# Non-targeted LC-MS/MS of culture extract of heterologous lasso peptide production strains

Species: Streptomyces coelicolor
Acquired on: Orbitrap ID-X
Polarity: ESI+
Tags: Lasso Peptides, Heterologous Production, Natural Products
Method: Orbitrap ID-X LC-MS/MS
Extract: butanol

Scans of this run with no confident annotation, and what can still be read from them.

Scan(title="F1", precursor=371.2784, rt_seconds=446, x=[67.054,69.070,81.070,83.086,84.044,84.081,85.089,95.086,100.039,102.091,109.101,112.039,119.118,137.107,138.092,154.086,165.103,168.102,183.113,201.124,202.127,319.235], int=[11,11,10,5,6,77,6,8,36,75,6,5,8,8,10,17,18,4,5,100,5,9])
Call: Small ions: 165.103 C9H13N2O+, 154.086 C8H12NO2+, 138.092 C8H12NO+, 137.107 C8H13N2+, 119.118 C5H15N2O+, 112.039 C5H6NO2+, 109.101 C8H13+, 102.091 C5H12NO+, 100.039 C4H6NO2+, 95.086 C7H11+, 84.081 C5H10N+, 84.044 C4H6NO+, 83.086 C6H11+, 81.070 C6H9+, 69.070 C5H9+, 67.054 C5H7+. Often a marker: 84.081 (lysine or pipecolate immonium); isomers are possible. No formula scored well. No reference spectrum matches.

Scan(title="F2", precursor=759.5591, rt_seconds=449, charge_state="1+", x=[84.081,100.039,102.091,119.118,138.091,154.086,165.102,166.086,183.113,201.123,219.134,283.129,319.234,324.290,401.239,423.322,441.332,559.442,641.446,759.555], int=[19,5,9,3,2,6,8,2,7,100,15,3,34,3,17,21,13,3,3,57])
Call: Small ions: 165.102 C9H13N2O+, 154.086 C8H12NO2+, 102.091 C5H12NO+, 84.081 C5H10N+. Often a marker: 84.081 (lysine or pipecolate immonium); isomers are possible. Formula candidates: C38H75N6O9+ 0.18. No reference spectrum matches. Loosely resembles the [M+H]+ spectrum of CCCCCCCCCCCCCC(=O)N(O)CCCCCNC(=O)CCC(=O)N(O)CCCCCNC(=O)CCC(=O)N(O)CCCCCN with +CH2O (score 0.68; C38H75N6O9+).

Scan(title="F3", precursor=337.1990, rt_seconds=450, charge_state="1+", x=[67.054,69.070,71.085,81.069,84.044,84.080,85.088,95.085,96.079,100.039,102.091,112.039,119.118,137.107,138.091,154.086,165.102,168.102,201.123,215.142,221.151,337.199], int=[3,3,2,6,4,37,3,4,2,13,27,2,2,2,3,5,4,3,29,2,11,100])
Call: Small ions: 138.091 C8H12NO+, 119.118 C5H15N2O+, 112.039 C5H6NO2+, 100.039 C4H6NO2+, 95.085 C7H11+, 84.080 C5H10N+, 84.044 C4H6NO+, 81.069 C6H9+, 71.085 C5H11+, 69.070 C5H9+, 67.054 C5H7+. Often a marker: 84.080 (lysine or pipecolate immonium); isomers are possible. Formula candidates: C15H25N6O3+ 0.16. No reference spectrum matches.

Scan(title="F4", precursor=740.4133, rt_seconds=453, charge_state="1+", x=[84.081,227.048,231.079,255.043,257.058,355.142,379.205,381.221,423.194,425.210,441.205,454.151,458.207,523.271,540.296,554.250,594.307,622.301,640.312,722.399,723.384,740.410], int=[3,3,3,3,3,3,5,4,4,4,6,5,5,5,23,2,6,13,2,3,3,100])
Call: Neutral losses: NH3 to 723.384. Small ions: 84.081 C5H10N+. No formula scored well. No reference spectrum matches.

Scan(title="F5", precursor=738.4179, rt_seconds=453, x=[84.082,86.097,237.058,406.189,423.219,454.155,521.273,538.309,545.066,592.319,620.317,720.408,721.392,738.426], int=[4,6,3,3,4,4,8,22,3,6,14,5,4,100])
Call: Neutral losses: NH3 to 721.392, H2O to 720.408. No formula scored well. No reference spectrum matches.

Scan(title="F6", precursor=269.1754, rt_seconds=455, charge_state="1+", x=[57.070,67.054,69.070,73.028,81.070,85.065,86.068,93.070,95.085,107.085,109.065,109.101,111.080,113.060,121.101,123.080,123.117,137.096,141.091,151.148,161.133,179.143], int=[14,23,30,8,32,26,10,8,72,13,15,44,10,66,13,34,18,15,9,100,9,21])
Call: Ion C15H25O4+, likely [M+H]+ of C15H24O4; structure open.
Peak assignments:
  57.070 C4H9+
  67.054 C5H7+
  69.070 C5H9+
  73.028 C3H5O2+ (loss of C12H20O2)
  81.070 C6H9+ (loss of C9H16O4)
  85.065 C5H9O+ (loss of C10H16O3)
  93.070 C7H9+ (loss of C8H16O4)
  95.085 C7H11+ (loss of C8H14O4)
  107.085 C8H11+ (loss of C7H14O4)
  109.065 C7H9O+ (loss of C8H16O3)
  109.101 C8H13+ (loss of C7H12O4)
  111.080 C7H11O+ (loss of C8H14O3)
  113.060 C6H9O2+ (loss of C9H16O2)
  121.101 C9H13+ (loss of C6H12O4)
  123.080 C8H11O+ (loss of C7H14O3)
  123.117 C9H15+ (loss of C6H10O4)
  137.096 C9H13O+ (loss of C6H12O3)
  141.091 C8H13O2+ (loss of C7H12O2)
  151.148 C11H19+ (loss of C4H6O4)
  161.133 C12H17+ (loss of C3H8O4)
  179.143 C12H19O+ (loss of C3H6O3)

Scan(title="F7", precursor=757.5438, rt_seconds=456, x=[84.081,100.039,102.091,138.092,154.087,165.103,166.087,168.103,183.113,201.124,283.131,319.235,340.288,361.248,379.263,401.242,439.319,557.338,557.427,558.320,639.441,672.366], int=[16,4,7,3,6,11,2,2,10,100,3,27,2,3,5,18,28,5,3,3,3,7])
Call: Tentative composition C38H73N6O9+.
Peak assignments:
  84.081 C5H10N+
  102.091 C5H12NO+
  154.087 C8H12NO2+
  165.103 C9H13N2O+
  183.113 C9H15N2O2+
  201.124 C9H17N2O3+
  379.263 C26H35O2+

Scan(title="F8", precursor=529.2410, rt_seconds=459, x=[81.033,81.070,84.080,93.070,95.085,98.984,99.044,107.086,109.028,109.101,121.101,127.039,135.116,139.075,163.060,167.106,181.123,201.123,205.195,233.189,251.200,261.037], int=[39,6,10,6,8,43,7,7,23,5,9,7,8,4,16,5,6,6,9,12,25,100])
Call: Tentative composition C22H42O12P+.
Peak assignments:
  81.033 C5H5O+
  81.070 C6H9+
  93.070 C7H9+
  95.085 C7H11+
  98.984 H4O4P+
  99.044 C5H7O2+
  107.086 C8H11+
  109.028 C6H5O2+
  109.101 C8H13+
  121.101 C9H13+
  127.039 C6H7O3+
  135.116 C10H15+
  139.075 C8H11O2+
  163.060 C6H11O5+
  167.106 C10H15O2+
  205.195 C15H25+
  233.189 C16H25O+
  251.200 C16H27O2+
  261.037 C6H14O9P+
